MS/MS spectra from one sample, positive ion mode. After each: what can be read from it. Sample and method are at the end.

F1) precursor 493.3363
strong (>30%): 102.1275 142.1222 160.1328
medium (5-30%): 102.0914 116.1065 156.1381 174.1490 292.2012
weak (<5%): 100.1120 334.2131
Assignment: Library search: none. Tentative formulas, best first: C26H45N4O5+, score 0.42. Fragments with one fitting formula: 174.1490 C9H20NO2+, 160.1328 C8H18NO2+, 156.1381 C9H18NO+, 142.1222 C8H16NO+, 102.1275 C6H16N+, 102.0914 C5H12NO+. Retention 6.5 min.

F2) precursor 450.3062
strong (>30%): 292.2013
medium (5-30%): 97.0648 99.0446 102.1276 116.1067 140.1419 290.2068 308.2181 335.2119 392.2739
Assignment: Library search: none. No confident formula. Fragments with one fitting formula: 116.1067 C6H14NO+, 102.1276 C6H16N+, 99.0446 C5H7O2+, 97.0648 C6H9O+. Retention 6.5 min.

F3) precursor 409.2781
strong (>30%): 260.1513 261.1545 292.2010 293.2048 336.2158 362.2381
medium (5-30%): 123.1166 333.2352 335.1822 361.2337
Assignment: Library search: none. No confident formula. Fragments with one fitting formula: 123.1166 C9H15+. Retention 6.6 min.

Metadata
Organism: Homo sapiens
Mass spectrometer: LTQ Orbitrap Velos
Method: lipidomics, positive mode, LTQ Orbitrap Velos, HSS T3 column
Material: primary human airway epithelial cells
Extract: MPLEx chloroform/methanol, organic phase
Time: 0 h
Treatment: icMERS-CoV infection
Data set: Primary human airway epithelial cells lipidome response to an icMERS coronavirus
